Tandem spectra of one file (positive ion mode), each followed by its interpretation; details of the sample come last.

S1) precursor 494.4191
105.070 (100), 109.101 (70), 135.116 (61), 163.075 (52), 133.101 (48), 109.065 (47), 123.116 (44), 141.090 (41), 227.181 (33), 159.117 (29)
Fragments with one fitting formula: 159.117 C12H15+, 135.116 C10H15+, 123.116 C9H15+, 109.101 C8H13+, 109.065 C7H9O+, 105.070 C8H9+. RT = 15.7 min

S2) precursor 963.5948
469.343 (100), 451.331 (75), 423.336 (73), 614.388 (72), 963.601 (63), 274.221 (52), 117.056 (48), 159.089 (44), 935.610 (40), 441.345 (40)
No confident match or formula. RT = 15.7 min

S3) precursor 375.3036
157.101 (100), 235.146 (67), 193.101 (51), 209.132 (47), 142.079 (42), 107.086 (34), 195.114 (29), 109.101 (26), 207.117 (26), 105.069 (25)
Ranked ion formulas (unconfirmed): C28H39+ (65% of fragment height). Assuming C28H39+: main product ions: 235.146 C18H19+, 209.132 C16H17+, 207.117 C16H15+, 193.101 C15H13+, 157.101 C12H13+, 109.101 C8H13+, 107.086 C8H11+, 105.069 C8H9+. RT = 15.7 min

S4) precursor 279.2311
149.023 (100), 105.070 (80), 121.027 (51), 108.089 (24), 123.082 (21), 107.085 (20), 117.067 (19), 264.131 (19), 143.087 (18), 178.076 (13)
Ion formula probably C18H31O2+. The call may need more than this one scan. Much of the strong signal is not assigned to this ion. RT = 15.6 min

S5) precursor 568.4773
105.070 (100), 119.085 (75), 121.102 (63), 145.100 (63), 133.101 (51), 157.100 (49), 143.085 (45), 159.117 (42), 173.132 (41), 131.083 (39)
Fragments with one fitting formula: 173.132 C13H17+, 159.117 C12H15+, 143.085 C11H11+, 105.070 C8H9+. RT = 15.8 min

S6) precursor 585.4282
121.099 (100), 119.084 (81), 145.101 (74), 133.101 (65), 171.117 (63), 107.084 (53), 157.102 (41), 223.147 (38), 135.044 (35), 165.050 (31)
Ion formula probably C40H57O3+. Class: Prenol lipids. Confidence 0.80. RT = 15.8 min.
Peak formulas, by exact mass: m/z 223.147 C17H19+ | m/z 171.117 C13H15+ | m/z 157.102 C12H13+ | m/z 145.101 C11H13+ | m/z 135.044 C8H7O2+ | m/z 119.084 C9H11+ | m/z 107.084 C8H11+

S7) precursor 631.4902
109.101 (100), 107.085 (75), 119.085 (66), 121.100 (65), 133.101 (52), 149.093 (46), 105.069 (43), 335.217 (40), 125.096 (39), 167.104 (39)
Fragments with one fitting formula: 119.085 C9H11+, 109.101 C8H13+, 107.085 C8H11+, 105.069 C8H9+. RT = 15.6 min

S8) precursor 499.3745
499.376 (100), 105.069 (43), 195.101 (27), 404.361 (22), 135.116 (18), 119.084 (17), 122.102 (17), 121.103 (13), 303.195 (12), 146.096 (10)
Fragments with one fitting formula: 146.096 C10H12N+. RT = 15.8 min

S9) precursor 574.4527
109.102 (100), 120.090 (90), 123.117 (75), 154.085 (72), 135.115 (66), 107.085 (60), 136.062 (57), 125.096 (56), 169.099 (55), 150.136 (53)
Fragments with one fitting formula: 123.117 C9H15+, 109.102 C8H13+. RT = 15.7 min

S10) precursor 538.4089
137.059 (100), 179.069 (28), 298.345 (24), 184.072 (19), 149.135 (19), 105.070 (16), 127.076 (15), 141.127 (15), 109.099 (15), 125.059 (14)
Ion formula probably C31H56NO6+. Confidence 0.59. RT = 15.6 min.
Peak formulas, by exact mass: m/z 298.345 C20H44N+ | m/z 179.069 C10H11O3+ | m/z 141.127 C9H17O+ | m/z 137.059 C8H9O2+ | m/z 127.076 C7H11O2+ | m/z 125.059 C7H9O2+ | m/z 105.070 C8H9+

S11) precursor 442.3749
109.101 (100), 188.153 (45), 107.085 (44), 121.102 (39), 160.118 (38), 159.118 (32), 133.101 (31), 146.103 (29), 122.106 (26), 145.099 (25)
Ion formula probably C30H49O2+. The selected precursor is its M+1 isotope peak. RT = 15.8 min

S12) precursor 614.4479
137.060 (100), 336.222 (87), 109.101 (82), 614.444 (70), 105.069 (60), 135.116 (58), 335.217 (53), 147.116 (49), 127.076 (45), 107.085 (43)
Fragments with one fitting formula: 135.116 C10H15+, 127.076 C7H11O2+, 109.101 C8H13+. RT = 15.8 min

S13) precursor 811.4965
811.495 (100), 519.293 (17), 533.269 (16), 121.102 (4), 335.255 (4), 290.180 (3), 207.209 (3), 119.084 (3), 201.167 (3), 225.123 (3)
Not annotated. RT = 15.7 min

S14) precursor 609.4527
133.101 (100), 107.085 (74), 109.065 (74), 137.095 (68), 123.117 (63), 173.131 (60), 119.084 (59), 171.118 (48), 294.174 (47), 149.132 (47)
Fragments with one fitting formula: 149.132 C11H17+, 123.117 C9H15+, 109.065 C7H9O+. RT = 15.7 min

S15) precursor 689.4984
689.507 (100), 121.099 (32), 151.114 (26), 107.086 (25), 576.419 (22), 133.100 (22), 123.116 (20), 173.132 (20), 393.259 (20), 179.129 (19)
Fragments with one fitting formula: 173.132 C13H17+, 123.116 C9H15+, 107.086 C8H11+. RT = 15.6 min

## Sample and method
Species: Oldenlandia diffusa
MS platform: 6545 Q-TOF LC/MS
Preparation in this study: 50% ethanol extract; LC-Q-TOF (Agilent 6545), positive ion mode, data-dependent acquisition.
Run details: material: herbal medicine (traditional Chinese medicine) extract; extract: 50% ethanol
Dataset: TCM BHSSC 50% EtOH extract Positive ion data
Tags: TCM, 50% EtOH extract
Accession: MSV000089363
